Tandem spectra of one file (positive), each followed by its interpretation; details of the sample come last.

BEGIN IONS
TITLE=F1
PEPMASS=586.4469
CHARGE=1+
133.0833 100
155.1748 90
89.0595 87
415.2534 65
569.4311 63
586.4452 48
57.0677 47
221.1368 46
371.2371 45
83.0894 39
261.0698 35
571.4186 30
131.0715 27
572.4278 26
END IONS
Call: Best ion formula, uncertain: C29H64NO10+. Much of the strong signal is not assigned to this ion. Elutes at 148 s.

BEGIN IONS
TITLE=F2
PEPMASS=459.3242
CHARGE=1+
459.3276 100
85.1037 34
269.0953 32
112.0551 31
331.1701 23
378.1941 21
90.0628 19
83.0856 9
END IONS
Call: The ion is C23H48NaO7+. Another ion of the same compound would help confirm this. Much of the strong signal is not assigned to this ion. Elutes at 151 s.

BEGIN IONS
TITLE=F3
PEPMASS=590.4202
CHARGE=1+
89.0580 100
71.0841 42 C5H11+
133.0842 34
247.2015 33
121.0622 21
57.0693 15 C4H9+
85.1013 13 C6H13+
149.0948 8 C10H13O+
147.0759 7
137.0580 7 C8H9O2+
135.1189 6
187.0479 5
109.0978 5
312.9385 4
END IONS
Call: Tentatively CCCCCCCCCc1ccc(OCCOCCOCCOCCOCCOCCOCCOCCO)cc1 (C31H56O9, [M+NH4]+). This scan alone may not settle the call. Confidence 0.65. Elutes at 152 s.
Candidates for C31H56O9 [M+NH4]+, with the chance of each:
CCCCCCCCCc1ccc(OCCOCCOCCOCCOCCOCCOCCOCCO)cc1 65%
something else 35%

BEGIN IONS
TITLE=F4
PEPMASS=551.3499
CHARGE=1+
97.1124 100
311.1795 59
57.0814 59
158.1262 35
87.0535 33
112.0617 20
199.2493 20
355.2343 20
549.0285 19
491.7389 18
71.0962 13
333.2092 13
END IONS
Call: Best ion formula, uncertain: C29H52NaO8+. Another ion of the same compound would help confirm this. Elutes at 153 s.

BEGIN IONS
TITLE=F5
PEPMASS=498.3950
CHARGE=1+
89.0581 100 C4H9O2+
133.0837 63
481.3630 35
177.1098 31 C8H17O4+
57.0701 22 C4H9+
71.0823 18
117.0896 14 C6H13O2+
85.1013 12 C6H13+
327.1969 10 C14H31O8+
243.2258 8
59.0484 7 C3H7O+
482.3756 6
328.2001 6
482.3108 6
END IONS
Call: Tentatively CCCCCCCCCCCOCCOCCOCCOCCOCCOCCOCCO or a related isomer (C25H52O8, [M+NH4]+). Likely class: Organooxygen compounds. Confidence 0.66. Elutes at 149 s.
Candidates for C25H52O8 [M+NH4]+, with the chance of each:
CCCCCCCCCCCOCCOCCOCCOCCOCCOCCOCCO 66%
something else 34%

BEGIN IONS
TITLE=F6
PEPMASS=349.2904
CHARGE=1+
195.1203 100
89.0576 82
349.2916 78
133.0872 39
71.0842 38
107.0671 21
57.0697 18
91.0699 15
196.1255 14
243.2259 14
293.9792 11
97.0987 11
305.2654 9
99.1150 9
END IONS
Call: The ion is C19H41O5+. This scan alone may not settle the call. Elutes at 152 s.

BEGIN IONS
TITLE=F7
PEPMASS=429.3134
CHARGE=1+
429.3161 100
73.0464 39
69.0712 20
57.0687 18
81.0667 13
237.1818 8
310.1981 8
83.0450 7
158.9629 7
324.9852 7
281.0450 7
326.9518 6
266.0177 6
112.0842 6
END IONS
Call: Best ion formula, uncertain: C22H46NaO6+. Another ion of the same compound would help confirm this. Elutes at 158 s.

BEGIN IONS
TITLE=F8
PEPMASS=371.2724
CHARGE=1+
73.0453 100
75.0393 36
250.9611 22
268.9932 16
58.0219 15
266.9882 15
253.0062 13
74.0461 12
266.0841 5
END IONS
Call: The ion is C19H40NaO5+. Another ion of the same compound would help confirm this. Much of the strong signal is not assigned to this ion. Elutes at 152 s.

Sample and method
Source: Antarctic bacteria
Mass spectrometer: Agilent QTOF
Treatment: sodium nitroprusside (SNP)
Medium: IMA
Data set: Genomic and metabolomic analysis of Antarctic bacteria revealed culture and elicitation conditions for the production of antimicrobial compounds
Tags: Metabolome, Antarctic, Bacteria
MassIVE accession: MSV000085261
